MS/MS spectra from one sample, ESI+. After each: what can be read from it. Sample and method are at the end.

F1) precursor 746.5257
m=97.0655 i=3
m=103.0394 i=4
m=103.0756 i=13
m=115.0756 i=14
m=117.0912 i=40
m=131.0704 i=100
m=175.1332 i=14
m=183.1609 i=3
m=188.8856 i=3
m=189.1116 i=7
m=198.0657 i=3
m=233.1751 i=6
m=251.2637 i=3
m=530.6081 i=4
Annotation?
Main product ions: 131.0704 C6H11O3+, 117.0912 C6H13O2+. Ion C36H76NO14+, likely [M+NH4]+ of C36H72O14; structure open. Confidence 0.73. Eluted at 9.9 min.
Ranked candidates for C36H72O14 [M+NH4]+: CC(O)COC(C)COC(C)COC(C)COC(C)COC(C)COC(C)COC(C)COC(C)COC(C)COC(C)COC(C)C(=O)O (in silico) 10%; CC(O)COC(C)COC(C)COC(C)COC(C)COC(C)COC(C)COC(C)COC(C)COC(C)COC(C)COCCC(=O)O 5%; not listed 85%

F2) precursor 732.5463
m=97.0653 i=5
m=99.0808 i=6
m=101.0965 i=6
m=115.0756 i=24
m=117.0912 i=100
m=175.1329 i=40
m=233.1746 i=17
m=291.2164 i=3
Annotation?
Peaks explained: 175.1329 C9H19O3+, 117.0912 C6H13O2+. Likely PPG (12), CC(O)COC(C)COC(C)COC(C)COC(C)COC(C)COC(C)COC(C)COC(C)COC(C)COC(C)COC(C)CO (C36H74O13, [M+NH4]+). Class: Organooxygen compounds. Confidence 0.89. Eluted at 9.9 min.
Ranked candidates for C36H74O13 [M+NH4]+: PPG (12), CC(O)COC(C)COC(C)COC(C)COC(C)COC(C)COC(C)COC(C)COC(C)COC(C)COC(C)COC(C)CO 89%; not listed 11%

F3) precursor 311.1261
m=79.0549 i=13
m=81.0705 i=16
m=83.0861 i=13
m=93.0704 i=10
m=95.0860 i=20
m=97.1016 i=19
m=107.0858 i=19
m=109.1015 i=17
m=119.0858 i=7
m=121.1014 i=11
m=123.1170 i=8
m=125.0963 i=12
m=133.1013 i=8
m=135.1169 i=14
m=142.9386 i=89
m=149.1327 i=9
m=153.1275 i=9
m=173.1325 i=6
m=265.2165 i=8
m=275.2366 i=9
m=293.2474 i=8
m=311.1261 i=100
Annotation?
By mass alone: 109.1015 C8H13+, 107.0858 C8H11+, 97.1016 C7H13+, 95.0860 C7H11+, 81.0705 C6H9+. Formula: undetermined. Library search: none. Eluted at 9.9 min.

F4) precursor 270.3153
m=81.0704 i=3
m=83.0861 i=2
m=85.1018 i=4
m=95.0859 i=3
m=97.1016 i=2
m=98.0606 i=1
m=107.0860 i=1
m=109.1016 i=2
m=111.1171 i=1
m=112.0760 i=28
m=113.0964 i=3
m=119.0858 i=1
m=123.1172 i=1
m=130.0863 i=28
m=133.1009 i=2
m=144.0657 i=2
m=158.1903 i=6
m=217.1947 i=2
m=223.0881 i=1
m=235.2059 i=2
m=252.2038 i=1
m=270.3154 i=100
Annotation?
Ion formula probably C18H40N+. This spectrum alone may not be enough to confirm it. Eluted at 9.9 min.

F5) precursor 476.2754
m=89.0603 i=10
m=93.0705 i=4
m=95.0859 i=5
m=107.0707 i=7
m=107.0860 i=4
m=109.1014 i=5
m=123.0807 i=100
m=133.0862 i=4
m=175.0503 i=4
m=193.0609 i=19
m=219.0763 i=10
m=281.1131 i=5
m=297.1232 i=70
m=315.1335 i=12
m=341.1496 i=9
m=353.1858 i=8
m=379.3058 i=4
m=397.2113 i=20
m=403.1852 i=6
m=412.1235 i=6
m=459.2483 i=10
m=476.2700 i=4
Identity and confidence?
Fragments: 315.1335 C17H19N2O4+, 193.0609 C9H9N2O3+, 123.0807 C8H11O+. Ion C25H38N3O6+, likely [M+NH4]+ of C25H34N2O6; structure open. Class: Benzene and substituted derivatives. Confidence 0.86. Eluted at 9.9 min.

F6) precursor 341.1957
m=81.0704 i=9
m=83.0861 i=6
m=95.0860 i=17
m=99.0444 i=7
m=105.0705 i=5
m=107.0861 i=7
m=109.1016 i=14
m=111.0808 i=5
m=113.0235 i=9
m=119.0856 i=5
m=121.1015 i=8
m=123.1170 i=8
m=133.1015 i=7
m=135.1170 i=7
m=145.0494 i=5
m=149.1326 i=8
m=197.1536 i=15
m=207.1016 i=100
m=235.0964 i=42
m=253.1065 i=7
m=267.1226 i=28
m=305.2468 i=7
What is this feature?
Fragments: 267.1226 C14H19O5+, 207.1016 C12H15O3+. Ion C18H29O6+, likely [M+H]+ of C18H28O6; structure open. Confidence 0.76. Eluted at 9.9 min.

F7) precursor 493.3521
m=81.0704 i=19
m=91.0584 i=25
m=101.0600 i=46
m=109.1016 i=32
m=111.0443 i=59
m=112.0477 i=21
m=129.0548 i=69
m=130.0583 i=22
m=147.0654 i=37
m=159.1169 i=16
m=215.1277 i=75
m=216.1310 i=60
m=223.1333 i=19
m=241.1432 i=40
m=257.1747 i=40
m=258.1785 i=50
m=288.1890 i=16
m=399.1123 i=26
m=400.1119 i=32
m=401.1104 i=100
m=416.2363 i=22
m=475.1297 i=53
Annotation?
The ion is C29H49O6+. This scan alone may not settle the call. Confidence 0.98. Eluted at 9.9 min.

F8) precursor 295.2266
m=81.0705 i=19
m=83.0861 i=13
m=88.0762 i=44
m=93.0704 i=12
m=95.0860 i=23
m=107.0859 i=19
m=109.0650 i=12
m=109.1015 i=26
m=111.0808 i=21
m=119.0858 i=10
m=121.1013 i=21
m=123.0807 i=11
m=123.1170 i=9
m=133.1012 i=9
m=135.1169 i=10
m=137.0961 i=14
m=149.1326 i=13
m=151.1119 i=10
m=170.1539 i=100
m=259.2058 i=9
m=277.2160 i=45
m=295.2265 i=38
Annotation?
Neutral losses: H2O to 277.2160. Fragments: 277.2160 C18H29O2+, 109.1015 C8H13+, 95.0860 C7H11+. The ion is C18H31O3+. Confidence 1.00. Eluted at 9.9 min.

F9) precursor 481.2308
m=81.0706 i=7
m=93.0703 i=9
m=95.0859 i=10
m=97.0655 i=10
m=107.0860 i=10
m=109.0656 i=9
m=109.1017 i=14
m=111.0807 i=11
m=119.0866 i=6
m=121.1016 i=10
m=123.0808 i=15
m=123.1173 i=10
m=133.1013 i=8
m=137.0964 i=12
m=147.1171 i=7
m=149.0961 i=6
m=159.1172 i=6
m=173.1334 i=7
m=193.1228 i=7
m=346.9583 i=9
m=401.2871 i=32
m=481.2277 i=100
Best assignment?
By mass alone: 137.0964 C9H13O+, 123.0808 C8H11O+, 111.0807 C7H11O+, 109.1017 C8H13+, 95.0859 C7H11+. Formula: undetermined. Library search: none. Eluted at 9.9 min.

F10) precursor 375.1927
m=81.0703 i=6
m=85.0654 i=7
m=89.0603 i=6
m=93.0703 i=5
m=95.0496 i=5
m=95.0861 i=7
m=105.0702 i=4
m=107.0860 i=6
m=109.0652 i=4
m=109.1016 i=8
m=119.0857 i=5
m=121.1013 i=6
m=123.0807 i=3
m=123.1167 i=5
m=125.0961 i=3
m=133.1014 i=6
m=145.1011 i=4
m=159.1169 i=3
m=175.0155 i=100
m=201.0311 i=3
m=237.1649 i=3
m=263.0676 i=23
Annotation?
By mass alone: 109.1016 C8H13+, 107.0860 C8H11+, 95.0861 C7H11+, 85.0654 C5H9O+, 81.0703 C6H9+. Tentative formulas, best first: C18H32O6P+ (100% of fragment height). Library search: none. Eluted at 9.9 min.

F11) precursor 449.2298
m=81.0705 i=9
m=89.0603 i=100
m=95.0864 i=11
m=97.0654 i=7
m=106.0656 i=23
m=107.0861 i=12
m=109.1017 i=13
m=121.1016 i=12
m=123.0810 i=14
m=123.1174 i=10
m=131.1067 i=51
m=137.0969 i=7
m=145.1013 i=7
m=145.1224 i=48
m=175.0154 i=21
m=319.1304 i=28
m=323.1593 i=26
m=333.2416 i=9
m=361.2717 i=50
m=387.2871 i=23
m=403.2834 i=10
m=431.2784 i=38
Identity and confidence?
Peaks explained: 319.1304 C14H24O6P+, 145.1224 C8H17O2+, 131.1067 C7H15O2+, 89.0603 C4H9O2+. Ion C21H38O8P+, likely [M+H]+ of C21H37O8P; structure open. Confidence 0.84. Eluted at 10.0 min.
Ranked candidates for C21H37O8P [M+H]+: CCCCOCCOCCOP(=O)(OCCOCCOCCC)Oc1ccccc1 (in silico) 21%; not listed 79%

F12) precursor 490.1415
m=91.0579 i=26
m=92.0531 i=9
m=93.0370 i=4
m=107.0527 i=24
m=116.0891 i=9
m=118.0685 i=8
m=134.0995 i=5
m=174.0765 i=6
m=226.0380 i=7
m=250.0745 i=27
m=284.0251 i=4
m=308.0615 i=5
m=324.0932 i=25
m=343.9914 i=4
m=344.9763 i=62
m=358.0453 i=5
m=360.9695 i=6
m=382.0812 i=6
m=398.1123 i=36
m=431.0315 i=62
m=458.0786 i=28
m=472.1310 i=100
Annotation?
Neutral losses: H2O to 472.1310. By mass alone: 174.0765 C7H12NO4+. Formula: undetermined. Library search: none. Eluted at 10.0 min.

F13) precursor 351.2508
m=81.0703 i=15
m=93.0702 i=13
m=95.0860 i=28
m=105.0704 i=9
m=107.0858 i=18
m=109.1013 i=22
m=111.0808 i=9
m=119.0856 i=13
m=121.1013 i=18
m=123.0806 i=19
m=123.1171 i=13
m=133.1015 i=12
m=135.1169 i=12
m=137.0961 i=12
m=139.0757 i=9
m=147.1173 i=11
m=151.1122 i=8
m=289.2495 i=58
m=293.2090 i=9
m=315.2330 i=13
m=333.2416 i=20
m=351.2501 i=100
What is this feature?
Neutral losses: H2O to 333.2416. By mass alone: 123.0806 C8H11O+, 121.1013 C9H13+, 109.1013 C8H13+, 107.0858 C8H11+, 95.0860 C7H11+. Formula: undetermined. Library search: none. Eluted at 10.0 min.

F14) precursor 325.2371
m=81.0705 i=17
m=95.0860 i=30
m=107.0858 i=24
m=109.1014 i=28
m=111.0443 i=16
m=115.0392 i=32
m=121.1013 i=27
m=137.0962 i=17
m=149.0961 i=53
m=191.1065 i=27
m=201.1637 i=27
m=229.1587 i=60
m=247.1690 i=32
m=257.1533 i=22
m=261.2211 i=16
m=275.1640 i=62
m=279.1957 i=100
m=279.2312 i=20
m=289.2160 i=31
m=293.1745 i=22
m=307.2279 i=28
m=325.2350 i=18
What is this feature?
Neutral losses: H2O to 307.2279, 2 H2O to 289.2160, CH2O2 to 279.2312, C2H6O to 279.1957. Fragment formulas: 279.1957 C17H27O3+, 247.1690 C16H23O2+, 229.1587 C16H21O+, 149.0961 C10H13O+. Ion C19H33O4+, likely [M+H]+ of C19H32O4; structure open. Confidence 0.73. Eluted at 10.0 min.

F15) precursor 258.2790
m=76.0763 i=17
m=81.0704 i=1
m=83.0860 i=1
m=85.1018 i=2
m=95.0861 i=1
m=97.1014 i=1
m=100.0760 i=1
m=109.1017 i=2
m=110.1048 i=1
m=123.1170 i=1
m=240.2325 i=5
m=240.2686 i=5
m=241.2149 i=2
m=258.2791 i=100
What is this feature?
Neutral losses: H2O to 240.2686. Ion C16H36NO+, likely [M+H]+ of C16H35NO; structure open. Confidence 0.78. Eluted at 10.0 min.
Ranked candidates for C16H35NO [M+H]+: CCCCCCCCCCCC(C)NCCCO (in silico) 12%; CCCCCCCCCCCC(C)NCC(C)O (in silico) 6%; not listed 82%

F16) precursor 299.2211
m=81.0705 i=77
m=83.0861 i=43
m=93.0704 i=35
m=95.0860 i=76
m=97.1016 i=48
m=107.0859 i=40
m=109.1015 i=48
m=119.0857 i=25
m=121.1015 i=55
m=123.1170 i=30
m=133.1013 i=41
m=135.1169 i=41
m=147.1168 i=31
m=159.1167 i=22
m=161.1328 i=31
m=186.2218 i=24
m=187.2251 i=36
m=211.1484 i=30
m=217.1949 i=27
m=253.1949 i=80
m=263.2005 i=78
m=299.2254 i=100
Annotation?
Neutral losses: 2 H2O to 263.2005. The ion is C17H31O4+. This scan alone may not settle the call. Confidence 0.98. Eluted at 10.0 min.

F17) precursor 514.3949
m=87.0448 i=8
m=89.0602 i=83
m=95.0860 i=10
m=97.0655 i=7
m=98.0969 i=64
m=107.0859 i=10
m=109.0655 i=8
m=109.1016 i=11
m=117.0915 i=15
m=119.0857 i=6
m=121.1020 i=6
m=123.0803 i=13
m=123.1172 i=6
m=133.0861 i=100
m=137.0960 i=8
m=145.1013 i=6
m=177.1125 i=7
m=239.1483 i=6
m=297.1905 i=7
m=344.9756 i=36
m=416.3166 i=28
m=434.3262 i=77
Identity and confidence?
The ion is C25H56NO9+. Class: Organooxygen compounds. This scan alone may not settle the call. Confidence 0.92. Eluted at 10.0 min.

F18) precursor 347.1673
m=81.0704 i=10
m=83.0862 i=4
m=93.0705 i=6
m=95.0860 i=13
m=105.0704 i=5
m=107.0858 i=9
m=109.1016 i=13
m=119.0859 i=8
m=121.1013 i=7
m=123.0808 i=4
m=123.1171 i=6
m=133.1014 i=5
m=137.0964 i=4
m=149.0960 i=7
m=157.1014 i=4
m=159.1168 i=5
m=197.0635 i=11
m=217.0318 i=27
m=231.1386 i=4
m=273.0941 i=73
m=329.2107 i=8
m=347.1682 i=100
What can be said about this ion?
By mass alone: 119.0859 C9H11+, 109.1016 C8H13+, 107.0858 C8H11+, 95.0860 C7H11+, 81.0704 C6H9+. Tentative formulas, best first: C20H27O3S+ (92% of fragment height); C14H28NaO8+ (83% of fragment height). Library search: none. Eluted at 10.0 min.

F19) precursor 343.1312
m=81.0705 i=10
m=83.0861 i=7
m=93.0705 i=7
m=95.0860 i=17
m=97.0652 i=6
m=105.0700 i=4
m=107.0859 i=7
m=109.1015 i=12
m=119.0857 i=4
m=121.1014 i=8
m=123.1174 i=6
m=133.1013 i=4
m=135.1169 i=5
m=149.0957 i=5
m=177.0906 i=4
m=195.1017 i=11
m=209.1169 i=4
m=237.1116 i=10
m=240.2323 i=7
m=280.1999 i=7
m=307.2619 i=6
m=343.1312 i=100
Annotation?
By mass alone: 121.1014 C9H13+, 109.1015 C8H13+, 95.0860 C7H11+, 83.0861 C6H11+, 81.0705 C6H9+. Formula: undetermined. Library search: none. Eluted at 10.0 min.

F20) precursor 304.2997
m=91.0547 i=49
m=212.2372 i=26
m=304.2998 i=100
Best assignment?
Main product ions: 212.2372 C14H30N+, 91.0547 C7H7+. [M]+ of C21H38N: Benzododecinium, CCCCCCCCCCCC[N+](C)(C)Cc1ccccc1, or an isomer much like it. Confidence 0.97. Eluted at 10.1 min.
Ranked candidates for C21H38N [M]+: Benzododecinium, CCCCCCCCCCCC[N+](C)(C)Cc1ccccc1 97%; not listed 3%

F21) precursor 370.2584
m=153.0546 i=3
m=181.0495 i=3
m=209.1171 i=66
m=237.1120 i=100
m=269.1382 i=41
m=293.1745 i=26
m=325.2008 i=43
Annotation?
Neutral losses: C2H7N to 325.2008. Ion formula probably C20H36NO5+. Confidence 0.58. Eluted at 10.1 min.

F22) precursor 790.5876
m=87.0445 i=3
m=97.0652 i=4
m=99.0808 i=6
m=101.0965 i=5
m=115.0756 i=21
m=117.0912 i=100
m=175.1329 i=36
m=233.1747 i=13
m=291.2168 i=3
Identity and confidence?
Assigned ions: 233.1747 C12H25O4+, 175.1329 C9H19O3+, 117.0912 C6H13O2+, 115.0756 C6H11O2+. Likely CC(O)COC(C)COC(C)COC(C)COC(C)COC(C)COC(C)COC(C)COC(C)COC(C)COC(C)COC(C)COC(C)CO (C39H80O14, [M+NH4]+). Class: Organooxygen compounds. Confidence 0.76. Eluted at 10.1 min.
Ranked candidates for C39H80O14 [M+NH4]+: CC(O)COC(C)COC(C)COC(C)COC(C)COC(C)COC(C)COC(C)COC(C)COC(C)COC(C)COC(C)COC(C)CO 76%; not listed 24%

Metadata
Source given for the study: environmental samples
MS platform: Q Exactive
Depth (m): 10
Material: seawater dissolved organic matter
Extract: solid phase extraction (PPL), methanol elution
Setting: reef
Method: C18 reverse phase, Q Exactive
Project: DOM samples from Aruba 2019
Keywords: dissolved organic matter
